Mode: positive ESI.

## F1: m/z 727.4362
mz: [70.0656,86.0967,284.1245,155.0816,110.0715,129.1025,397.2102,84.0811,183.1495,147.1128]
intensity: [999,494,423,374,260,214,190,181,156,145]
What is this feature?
By mass alone: 155.0816 C7H11N2O2+, 147.1128 C6H15N2O2+, 129.1025 C6H13N2O+, 110.0715 C5H8N3+, 86.0967 C5H12N+, 84.0811 C5H10N+, 70.0656 C4H8N+. Commonly read as 110.0715 (histidine immonium), 86.0967 (leucine or isoleucine immonium), 84.0811 (lysine or pipecolate immonium), though other structures fit. Retention 138 s.

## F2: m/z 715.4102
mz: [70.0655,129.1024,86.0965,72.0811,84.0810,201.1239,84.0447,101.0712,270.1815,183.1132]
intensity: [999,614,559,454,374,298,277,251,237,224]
assignment: ["C4H8N+","C6H13N2O+","C5H12N+","C4H10N+","C5H10N+","C9H17N2O3+","C4H6NO+","C4H9N2O+","C13H24N3O3+","C9H15N2O2+"]
Annotation?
Ion C30H55N10O10+, likely [M+H]+ of C30H54N10O10; structure open. A better scan would help confirm this. (p = 0.84). Retention 141 s.

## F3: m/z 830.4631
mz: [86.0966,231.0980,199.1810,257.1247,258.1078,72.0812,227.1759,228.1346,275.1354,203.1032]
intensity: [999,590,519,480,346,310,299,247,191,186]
assignment: ["C5H12N+","C9H15N2O5+","C11H23N2O+","C10H17N4O4+",null,"C4H10N+","C12H23N2O2+","C10H18N3O3+","C10H19N4O5+","C8H15N2O4+"]
Annotation?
Tentative composition C36H64N9O13+. (p = 0.64). Retention 143 s.

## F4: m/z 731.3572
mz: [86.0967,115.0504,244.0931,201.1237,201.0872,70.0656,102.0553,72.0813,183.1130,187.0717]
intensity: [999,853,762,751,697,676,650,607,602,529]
assignment: ["C5H12N+","C4H7N2O2+","C9H14N3O5+","C9H17N2O3+","C8H13N2O4+","C4H8N+","C4H8NO2+","C4H10N+","C9H15N2O2+","C7H11N2O4+"]
What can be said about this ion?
Ion C30H51N8O13+, likely [M+H]+ of C30H50N8O13; structure open. (p = 0.84). Retention 137 s.

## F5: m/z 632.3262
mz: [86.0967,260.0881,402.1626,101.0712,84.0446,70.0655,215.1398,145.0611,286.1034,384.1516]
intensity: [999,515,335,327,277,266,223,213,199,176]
assignment: ["C5H12N+","C9H14N3O6+","C15H24N5O8+","C4H9N2O+","C4H6NO+","C4H8N+","C10H19N2O3+","C5H9N2O3+","C11H16N3O6+",null]
Annotation?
Ion C26H46N7O11+, likely [M+H]+ of C26H45N7O11; structure open. (p = 0.75). Retention 143 s.

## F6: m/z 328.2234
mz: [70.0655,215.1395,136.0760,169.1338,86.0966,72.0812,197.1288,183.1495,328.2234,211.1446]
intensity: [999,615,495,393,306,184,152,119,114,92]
assignment: ["C4H8N+","C10H19N2O3+","C8H10NO+","C9H17N2O+","C5H12N+","C4H10N+","C10H17N2O2+","C10H19N2O+","C16H30N3O4+ precursor","C11H19N2O2+"]
What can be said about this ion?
[M+H]+ of C16H29N3O4; a weak lead is Ile-Pro-Val, CCC(C)C(N)C(=O)N1CCCC1C(=O)NC(C(=O)O)C(C)C or something close to it. (p = 0.52). Retention 142 s.

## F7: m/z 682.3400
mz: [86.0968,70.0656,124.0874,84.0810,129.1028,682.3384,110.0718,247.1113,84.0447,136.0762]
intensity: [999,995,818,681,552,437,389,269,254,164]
assignment: ["C5H12N+","C4H8N+","C6H10N3+","C5H10N+","C6H13N2O+","C28H49N7NaO11+ precursor","C5H8N3+","C18H15O+","C4H6NO+","C8H10NO+"]
What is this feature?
Ion C28H49N7NaO11+, likely [M+Na]+ of C28H49N7O11; structure open. This ion alone may not settle the call. (p = 0.89). Retention 141 s.

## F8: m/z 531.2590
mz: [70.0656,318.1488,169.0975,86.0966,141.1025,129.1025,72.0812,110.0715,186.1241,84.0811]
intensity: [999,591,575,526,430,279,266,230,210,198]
assignment: ["C4H8N+",null,"C8H13N2O2+","C5H12N+","C7H13N2O+","C6H13N2O+","C4H10N+","C5H8N3+","C8H16N3O2+","C5H10N+"]
Annotation?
Tentative composition C22H39N6O7S+. (p = 0.70). Retention 142 s.
Possible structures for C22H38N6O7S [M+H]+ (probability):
  0.17 CSCCC(NC(=O)C(C)NC(=O)C1CCCN1C(=O)C(NC(=O)C(N)CC(N)=O)C(C)C)C(=O)O (in silico)
  0.83 other

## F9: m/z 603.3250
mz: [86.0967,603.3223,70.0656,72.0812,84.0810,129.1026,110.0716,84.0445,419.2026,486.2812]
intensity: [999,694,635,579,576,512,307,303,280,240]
assignment: ["C5H12N+","C26H44N8NaO7+ precursor","C4H8N+","C4H10N+","C5H10N+","C6H13N2O+","C5H8N3+","C4H6NO+",null,null]
What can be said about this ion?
Ion C26H44N8NaO7+, likely [M+Na]+ of C26H44N8O7; structure open. This ion alone may not settle the call. (p = 0.84). Retention 138 s.

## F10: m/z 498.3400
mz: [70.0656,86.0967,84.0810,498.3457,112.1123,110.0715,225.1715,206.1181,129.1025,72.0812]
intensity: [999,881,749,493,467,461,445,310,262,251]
assignment: ["C4H8N+","C5H12N+","C5H10N+","C23H44N7O5+ precursor","C7H14N+","C5H8N3+","C11H21N4O+","C12H16NO2+","C6H13N2O+","C4H10N+"]
Identity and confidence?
Ion C23H44N7O5+, likely [M+H]+ of C23H43N7O5; structure open. (p = 0.88). Retention 144 s.
Possible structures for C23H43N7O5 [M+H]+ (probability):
  0.04 CCC(C)C(NC(=O)C(N)CCCNC(=N)N)C(=O)NC(C(=O)N1CCCC1C(=O)O)C(C)CC (in silico)
  0.03 CCC(C)C(NC(=O)C(N)CCCNC(=N)N)C(=O)NC(CC(C)C)C(=O)N1CCCC1C(=O)O (in silico)
  0.03 CCC(C)C(NC(=O)C(CC(C)C)NC(=O)C(N)CCCNC(=N)N)C(=O)N1CCCC1C(=O)O (in silico)
  0.90 other

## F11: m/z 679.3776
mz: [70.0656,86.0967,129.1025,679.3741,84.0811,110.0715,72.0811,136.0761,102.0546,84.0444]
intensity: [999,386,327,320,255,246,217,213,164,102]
assignment: ["C4H8N+","C5H12N+","C6H13N2O+","C31H51N8O9+ precursor","C5H10N+","C5H8N3+","C4H10N+","C8H10NO+","C4H8NO2+","C4H6NO+"]
What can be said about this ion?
Tentative composition C31H51N8O9+. This ion alone may not settle the call. (p = 0.58). Retention 140 s.

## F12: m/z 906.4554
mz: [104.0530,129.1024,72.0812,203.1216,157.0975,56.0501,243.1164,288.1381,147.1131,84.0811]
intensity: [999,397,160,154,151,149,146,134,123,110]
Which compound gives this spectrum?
By mass alone: 157.0975 C7H13N2O2+, 147.1131 C6H15N2O2+, 129.1024 C6H13N2O+, 84.0811 C5H10N+, 72.0812 C4H10N+, 56.0501 C3H6N+. Retention 145 s.

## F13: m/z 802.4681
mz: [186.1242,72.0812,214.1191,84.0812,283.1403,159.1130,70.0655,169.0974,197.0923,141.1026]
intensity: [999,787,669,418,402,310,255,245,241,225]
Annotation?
By mass alone: 169.0974 C8H13N2O2+, 159.1130 C7H15N2O2+, 141.1026 C7H13N2O+, 84.0812 C5H10N+, 72.0812 C4H10N+, 70.0655 C4H8N+. Commonly read as 84.0812 (lysine or pipecolate immonium), 70.0655 (proline immonium), though other structures fit. Retention 137 s.

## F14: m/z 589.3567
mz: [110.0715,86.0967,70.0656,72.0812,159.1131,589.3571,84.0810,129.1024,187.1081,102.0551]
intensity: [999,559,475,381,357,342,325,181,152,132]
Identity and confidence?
By mass alone: 159.1131 C7H15N2O2+, 129.1024 C6H13N2O+, 110.0715 C5H8N3+, 102.0551 C4H8NO2+, 86.0967 C5H12N+, 84.0810 C5H10N+, 72.0812 C4H10N+, 70.0656 C4H8N+. Commonly read as 110.0715 (histidine immonium), 86.0967 (leucine or isoleucine immonium), 84.0810 (lysine or pipecolate immonium), though other structures fit. Retention 137 s.

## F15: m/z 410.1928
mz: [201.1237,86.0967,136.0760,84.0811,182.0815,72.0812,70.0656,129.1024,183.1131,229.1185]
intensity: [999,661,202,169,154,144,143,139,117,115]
assignment: ["C9H17N2O3+","C5H12N+","C8H10NO+","C5H10N+","C9H12NO3+","C4H10N+","C4H8N+","C6H13N2O+","C9H15N2O2+","C10H17N2O4+"]
Identity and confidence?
[M+H]+ of C19H27N3O7; a weak lead is Asp-Ile-Tyr, CCC(C)C(NC(=O)C(N)CC(=O)O)C(=O)NC(Cc1ccc(O)cc1)C(=O)O or something close to it. Class: Polypeptides. (p = 0.52). Retention 138 s.
Possible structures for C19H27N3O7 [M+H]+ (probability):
  0.32 Asp-Ile-Tyr, CCC(C)C(NC(=O)C(N)CC(=O)O)C(=O)NC(Cc1ccc(O)cc1)C(=O)O
  0.08 Asp-Leu-Tyr, CC(C)CC(NC(=O)C(N)CC(=O)O)C(=O)NC(Cc1ccc(O)cc1)C(=O)O
  0.60 other

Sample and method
Organism or sample type: Mus musculus
Acquired on: Q Exactive
Sample: material: ileum; extract: methanol-water (1:1); method: reverse phase C18, positive ESI, Q Exactive
Data set: ABX 3D Mouse Plates 1-16
MassIVE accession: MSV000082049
